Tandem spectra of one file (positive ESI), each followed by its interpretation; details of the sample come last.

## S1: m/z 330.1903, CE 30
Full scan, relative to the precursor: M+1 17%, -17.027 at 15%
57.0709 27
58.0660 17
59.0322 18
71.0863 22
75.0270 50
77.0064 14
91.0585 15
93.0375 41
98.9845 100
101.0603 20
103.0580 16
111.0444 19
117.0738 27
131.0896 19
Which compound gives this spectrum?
Small ions: 111.0444 C6H7O2+, 101.0603 C5H9O2+, 71.0863 C5H11+, 58.0660 C3H8N+. Observed at 521 s.

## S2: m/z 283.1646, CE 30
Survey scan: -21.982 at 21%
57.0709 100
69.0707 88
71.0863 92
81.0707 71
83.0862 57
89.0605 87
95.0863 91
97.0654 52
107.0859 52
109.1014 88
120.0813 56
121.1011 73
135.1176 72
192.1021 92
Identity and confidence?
Best ion formula, uncertain: C14H23N2O4+. A better scan would help confirm this. Observed at 521 s.
Fragment ions: 57.0709: C4H9+; 69.0707: C5H9+; 71.0863: C5H11+; 81.0707: C6H9+; 83.0862: C6H11+; 95.0863: C7H11+; 97.0654: C6H9O+; 107.0859: C8H11+; 109.1014: C8H13+; 120.0813: C8H10N+; 121.1011: C9H13+; 135.1176: C10H15+; 192.1021: C11H14NO2+

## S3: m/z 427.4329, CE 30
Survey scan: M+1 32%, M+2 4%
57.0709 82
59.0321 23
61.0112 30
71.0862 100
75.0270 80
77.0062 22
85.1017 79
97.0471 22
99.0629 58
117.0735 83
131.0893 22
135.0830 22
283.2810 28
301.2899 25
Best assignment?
Small ions: 85.1017 C6H13+, 71.0862 C5H11+. Observed at 522 s.

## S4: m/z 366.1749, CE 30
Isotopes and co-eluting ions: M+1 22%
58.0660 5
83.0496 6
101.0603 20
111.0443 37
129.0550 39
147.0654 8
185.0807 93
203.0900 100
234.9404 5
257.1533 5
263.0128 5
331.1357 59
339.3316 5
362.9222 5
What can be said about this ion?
Likely formula C15H24O9 ([M+NH4]+, ion C15H28NO9+). Observed at 522 s.
Chance of each structure for C15H24O9 [M+NH4]+: O=C(O)CCCCC(=O)OCC(CO)OC(=O)CCCCC(=O)O (0.30); O=C(O)CCCCC(=O)OCC(O)COC(=O)CCCCC(=O)O (in silico) (0.10); none of these (0.60)
Fragment ions: 83.0496: C5H7O+; 101.0603: C5H9O2+; 111.0443: C6H7O2+; 129.0550: C6H9O3+; 147.0654: C6H11O4+; 185.0807: C9H13O4+

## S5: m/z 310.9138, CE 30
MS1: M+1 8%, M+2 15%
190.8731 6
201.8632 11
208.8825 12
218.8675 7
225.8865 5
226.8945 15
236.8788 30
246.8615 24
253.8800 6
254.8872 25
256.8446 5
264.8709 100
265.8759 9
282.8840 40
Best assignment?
Likely inorganic or metal-containing ion. Observed at 523 s.

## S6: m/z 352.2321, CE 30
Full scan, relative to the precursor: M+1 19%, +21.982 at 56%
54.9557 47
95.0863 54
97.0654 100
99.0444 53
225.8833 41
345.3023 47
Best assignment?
Best ion formula, uncertain: C16H34NO7+. Observed at 523 s.
Chance of each structure for C16H30O7 [M+NH4]+: p-Menthane-7,8-diol 8-glucoside, CC(C)(OC1OC(CO)C(O)C(O)C1O)C1CCC(CO)CC1 (0.12); none of these (0.88)
Fragment ions: 95.0863: C7H11+; 97.0654: C6H9O+; 99.0444: C5H7O2+

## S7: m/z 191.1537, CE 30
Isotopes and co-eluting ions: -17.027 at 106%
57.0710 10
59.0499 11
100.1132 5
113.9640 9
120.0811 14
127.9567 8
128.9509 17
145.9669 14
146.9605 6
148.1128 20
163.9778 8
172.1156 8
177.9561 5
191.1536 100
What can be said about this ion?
Small ions: 148.1128 C10H14N+, 120.0811 C8H10N+. Possible markers: 120.0811 (phenylalanine immonium). Observed at 523 s.

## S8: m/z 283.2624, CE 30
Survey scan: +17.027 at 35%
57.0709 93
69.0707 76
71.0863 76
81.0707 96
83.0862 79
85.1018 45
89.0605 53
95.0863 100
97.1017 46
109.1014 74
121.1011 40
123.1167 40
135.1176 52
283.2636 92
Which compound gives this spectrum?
Likely formula C18H34O2 ([M+H]+, ion C18H35O2+). Observed at 523 s.
Fragment ions: 57.0709: C4H9+; 69.0707: C5H9+; 71.0863: C5H11+; 81.0707: C6H9+; 83.0862: C6H11+; 85.1018: C6H13+; 95.0863: C7H11+; 97.1017: C7H13+; 109.1014: C8H13+; 121.1011: C9H13+; 123.1167: C9H15+; 135.1176: C10H15+; 283.2636: C18H35O2+ (precursor)

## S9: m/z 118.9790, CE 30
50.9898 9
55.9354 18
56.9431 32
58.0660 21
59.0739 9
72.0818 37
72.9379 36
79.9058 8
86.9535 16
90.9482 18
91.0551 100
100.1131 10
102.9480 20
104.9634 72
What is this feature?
Likely inorganic or metal-containing ion. A better scan would help confirm this. Observed at 523 s.

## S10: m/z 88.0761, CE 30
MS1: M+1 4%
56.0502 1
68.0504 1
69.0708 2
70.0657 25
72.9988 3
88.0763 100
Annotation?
The ion is C4H10NO+. Observed at 524 s.
Chance of each structure: Diethanolamine, OCCNCCO as [M+H-H2O]+ (0.28); 1,2-dimethylaziridin-2-ol, CN1CC1(C)O as [M+H]+ (0.05); 2-(1-Aziridinyl)ethanol, OCCN1CC1 as [M+H]+ (0.04); none of these (0.63)
Fragment ions: 56.0502: C3H6N+; 70.0657: C4H8N+; 88.0763: C4H10NO+ (precursor)

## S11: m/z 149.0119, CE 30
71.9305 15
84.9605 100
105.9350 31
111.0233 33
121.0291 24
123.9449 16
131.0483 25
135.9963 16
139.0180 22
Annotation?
Likely inorganic or metal-containing ion. A better scan would help confirm this. Observed at 524 s.

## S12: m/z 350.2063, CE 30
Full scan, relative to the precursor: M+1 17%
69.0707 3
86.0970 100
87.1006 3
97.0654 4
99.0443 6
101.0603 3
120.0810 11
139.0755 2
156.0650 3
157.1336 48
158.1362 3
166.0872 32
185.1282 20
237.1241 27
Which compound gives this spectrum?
[M+H]+ of C18H27N3O4; probably Ile-Ala-Phe, CCC(C)C(N)C(=O)NC(C)C(=O)NC(Cc1ccccc1)C(=O)O or a near isomer. Likely class: Polypeptides. Observed at 525 s.
Chance of each structure for C18H27N3O4 [M+H]+: Ile-Ala-Phe, CCC(C)C(N)C(=O)NC(C)C(=O)NC(Cc1ccccc1)C(=O)O (0.72); Leu-Ala-Phe, CC(C)CC(N)C(=O)NC(C)C(=O)NC(Cc1ccccc1)C(=O)O (0.06); none of these (0.22)
Fragment ions: 86.0970: C5H12N+; 97.0654: C6H9O+; 99.0443: C5H7O2+; 120.0810: C8H10N+; 157.1336: C8H17N2O+; 166.0872: C9H12NO2+; 185.1282: C9H17N2O2+; 237.1241: C12H17N2O3+

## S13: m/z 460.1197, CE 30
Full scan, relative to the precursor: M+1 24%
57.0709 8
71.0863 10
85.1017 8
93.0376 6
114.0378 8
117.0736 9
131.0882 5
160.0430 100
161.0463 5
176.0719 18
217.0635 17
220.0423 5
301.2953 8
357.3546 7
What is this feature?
Best ion formula, uncertain: C18H26N3O7S2+. Observed at 525 s.
Chance of each structure for C18H25N3O7S2 [M+H]+: CC1(C)SC(C(NC(=O)Cc2ccccc2)C(=O)NCCS(=O)(=O)O)NC1C(=O)O (in silico) (0.13); none of these (0.87)
Fragment ions: 57.0709: C4H9+; 71.0863: C5H11+; 85.1017: C6H13+; 93.0376: C3H9OS+; 114.0378: C5H8NS+; 117.0736: C6H13S+; 160.0430: C6H10NO2S+; 176.0719: C10H10NO2+

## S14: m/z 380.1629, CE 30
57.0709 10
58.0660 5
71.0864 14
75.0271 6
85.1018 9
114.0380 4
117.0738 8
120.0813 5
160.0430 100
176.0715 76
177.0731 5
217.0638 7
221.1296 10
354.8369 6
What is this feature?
Tentative formulas, best first: C18H26N3O4S+ 0.60. The first would be C18H25N3O4S as [M+H]+. If C18H26N3O4S+: fragments: 221.1296 C12H17N2O2+, 176.0715 C10H10NO2+, 160.0430 C6H10NO2S+, 120.0813 C8H10N+, 117.0738 C6H13S+, 114.0380 C5H8NS+, 85.1018 C6H13+, 75.0271 C3H7S+, 71.0864 C5H11+, 58.0660 C3H8N+, 57.0709 C4H9+. Observed at 525 s.

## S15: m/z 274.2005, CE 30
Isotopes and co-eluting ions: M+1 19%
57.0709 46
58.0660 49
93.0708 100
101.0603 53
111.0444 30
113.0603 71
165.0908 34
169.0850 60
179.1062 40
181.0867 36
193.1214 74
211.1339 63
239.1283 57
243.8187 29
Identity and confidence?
Best ion formula, uncertain: C14H28NO4+. A better scan would help confirm this. Observed at 526 s.
Fragment ions: 57.0709: C4H9+; 58.0660: C3H8N+; 93.0708: C7H9+; 101.0603: C5H9O2+; 111.0444: C6H7O2+; 113.0603: C6H9O2+; 211.1339: C12H19O3+

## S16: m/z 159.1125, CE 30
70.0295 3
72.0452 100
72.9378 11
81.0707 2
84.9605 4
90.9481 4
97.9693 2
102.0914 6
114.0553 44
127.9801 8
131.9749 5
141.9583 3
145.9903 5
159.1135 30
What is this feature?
Tentatively N,N-dimethylmorpholine-4-carboxamide, CN(C)C(=O)N1CCOCC1 (C7H14N2O2, [M+H]+). Observed at 527 s.
Chance of each structure for C7H14N2O2 [M+H]+: N,N-dimethylmorpholine-4-carboxamide, CN(C)C(=O)N1CCOCC1 (0.55); none of these (0.45)
Fragment ions: 72.0452: C3H6NO+; 102.0914: C5H12NO+; 114.0553: C5H8NO2+; 159.1135: C7H15N2O2+ (precursor)

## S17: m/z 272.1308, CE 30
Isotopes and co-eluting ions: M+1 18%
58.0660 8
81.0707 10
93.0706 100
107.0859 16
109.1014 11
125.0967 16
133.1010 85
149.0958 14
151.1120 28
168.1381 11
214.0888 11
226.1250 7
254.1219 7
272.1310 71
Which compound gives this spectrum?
Best ion formula, uncertain: C13H22NO3S+. Observed at 527 s.
Fragment ions: 58.0660: C3H8N+; 81.0707: C6H9+; 93.0706: C7H9+; 107.0859: C8H11+; 109.1014: C8H13+; 125.0967: C8H13O+; 133.1010: C10H13+; 149.0958: C10H13O+; 151.1120: C10H15O+; 168.1381: C10H18NO+; 254.1219: C13H20NO2S+; 272.1310: C13H22NO3S+ (precursor)

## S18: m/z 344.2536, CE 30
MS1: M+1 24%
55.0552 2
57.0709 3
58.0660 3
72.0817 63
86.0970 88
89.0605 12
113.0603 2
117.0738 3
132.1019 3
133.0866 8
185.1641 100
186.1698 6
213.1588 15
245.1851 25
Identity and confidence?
The ion is C17H34N3O4+. Likely class: Polypeptides. Observed at 527 s.
Fragment ions: 72.0817: C4H10N+; 86.0970: C5H12N+

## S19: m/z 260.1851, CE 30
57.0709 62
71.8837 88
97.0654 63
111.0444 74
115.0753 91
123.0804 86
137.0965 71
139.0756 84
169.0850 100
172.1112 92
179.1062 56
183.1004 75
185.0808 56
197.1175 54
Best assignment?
Best ion formula, uncertain: C13H26NO4+. Observed at 527 s.
Fragment ions: 57.0709: C4H9+; 97.0654: C6H9O+; 111.0444: C6H7O2+; 115.0753: C6H11O2+; 123.0804: C8H11O+; 137.0965: C9H13O+; 139.0756: C8H11O2+; 197.1175: C11H17O3+

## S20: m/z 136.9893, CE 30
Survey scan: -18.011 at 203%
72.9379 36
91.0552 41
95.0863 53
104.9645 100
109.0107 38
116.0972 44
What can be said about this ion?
Reads as iron adduct ion (FeC2H9O3+). Observed at 528 s.

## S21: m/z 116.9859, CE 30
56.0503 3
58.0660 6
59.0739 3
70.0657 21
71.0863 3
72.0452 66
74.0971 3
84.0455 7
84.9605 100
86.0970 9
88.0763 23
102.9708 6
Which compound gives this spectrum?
Losses from the precursor: CH4O to 84.9605. Observed at 528 s.

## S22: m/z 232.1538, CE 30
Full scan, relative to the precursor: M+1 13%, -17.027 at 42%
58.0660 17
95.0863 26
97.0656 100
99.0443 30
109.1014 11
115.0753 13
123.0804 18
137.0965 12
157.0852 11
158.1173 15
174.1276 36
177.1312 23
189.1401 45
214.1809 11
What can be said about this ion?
Likely formula C11H18O4 ([M+NH4]+, ion C11H22NO4+). Observed at 529 s.
Fragment ions: 95.0863: C7H11+; 97.0656: C6H9O+; 99.0443: C5H7O2+; 109.1014: C8H13+; 115.0753: C6H11O2+; 123.0804: C8H11O+; 137.0965: C9H13O+; 158.1173: C8H16NO2+

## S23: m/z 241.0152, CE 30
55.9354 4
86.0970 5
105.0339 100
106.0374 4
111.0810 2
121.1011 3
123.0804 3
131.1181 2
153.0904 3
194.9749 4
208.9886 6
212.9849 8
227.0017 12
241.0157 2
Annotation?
Tentative formulas, best first: C10H9O5S+ 0.16. Observed at 529 s.

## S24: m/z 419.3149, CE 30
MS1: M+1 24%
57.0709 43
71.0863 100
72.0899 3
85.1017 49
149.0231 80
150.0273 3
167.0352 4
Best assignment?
Small ions: 85.1017 C6H13+, 71.0863 C5H11+. Observed at 529 s.

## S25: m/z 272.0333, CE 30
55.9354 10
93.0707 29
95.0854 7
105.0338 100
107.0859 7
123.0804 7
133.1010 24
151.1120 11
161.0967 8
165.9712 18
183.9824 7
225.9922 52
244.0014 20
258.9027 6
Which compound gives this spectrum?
Losses from the precursor: C2H6O to 225.9922. Small ions: 107.0859 C8H11+, 93.0707 C7H9+. Tentative formulas, best first: C9H10N3O5S+ 0.10. Observed at 530 s.

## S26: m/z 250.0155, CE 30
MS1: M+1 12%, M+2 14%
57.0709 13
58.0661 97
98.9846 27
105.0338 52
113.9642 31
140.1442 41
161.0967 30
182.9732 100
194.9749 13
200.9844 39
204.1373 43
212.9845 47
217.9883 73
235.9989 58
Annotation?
No annotation. Observed at 530 s.

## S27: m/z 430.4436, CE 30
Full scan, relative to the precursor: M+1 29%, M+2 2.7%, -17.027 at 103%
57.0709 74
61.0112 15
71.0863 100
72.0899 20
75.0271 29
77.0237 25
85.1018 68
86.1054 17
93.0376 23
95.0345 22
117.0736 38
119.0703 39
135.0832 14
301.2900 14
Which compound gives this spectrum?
Small ions: 119.0703 C5H11O3+, 85.1018 C6H13+, 77.0237 C2H5O3+, 71.0863 C5H11+. Observed at 531 s.

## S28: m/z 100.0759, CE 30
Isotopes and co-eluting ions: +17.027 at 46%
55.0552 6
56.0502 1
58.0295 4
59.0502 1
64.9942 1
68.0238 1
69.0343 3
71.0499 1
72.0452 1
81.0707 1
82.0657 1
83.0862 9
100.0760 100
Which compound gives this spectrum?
Best ion formula, uncertain: C5H10NO+. Observed at 531 s.
Fragment ions: 55.0552: C4H7+; 56.0502: C3H6N+; 58.0295: C2H4NO+; 59.0502: C3H7O+; 69.0343: C4H5O+; 71.0499: C4H7O+; 72.0452: C3H6NO+; 82.0657: C5H8N+; 100.0760: C5H10NO+ (precursor)

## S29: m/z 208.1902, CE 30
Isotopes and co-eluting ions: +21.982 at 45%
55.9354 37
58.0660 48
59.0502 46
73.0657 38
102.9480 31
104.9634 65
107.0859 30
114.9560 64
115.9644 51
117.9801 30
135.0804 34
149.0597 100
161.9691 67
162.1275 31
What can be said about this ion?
Best ion formula, uncertain: C10H26NO3+. This ion alone may not settle the call. Some main peaks are unassigned, so the spectrum may be mixed. Observed at 533 s.

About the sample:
Organism: Homo sapiens
MS platform: Agilent 6545 QTOF
Preparation in this study: Cells washed with PBS, extracted with ice-cold 80% methanol by freeze-thaw cycles, lyophilized; reversed-phase C18 LC with Agilent 6545 QTOF, m/z 100-1200, DDA MS/MS.
Sample metadata: extract: 80% methanol; genotype: control (empty vector); strain: MDA-MB-231; material: breast cancer cells; chromatography: Reversed phase; Agilent InfityLab Poroshell 120 SB-C18 (100 x 2.1mm, 2.7um)
Title: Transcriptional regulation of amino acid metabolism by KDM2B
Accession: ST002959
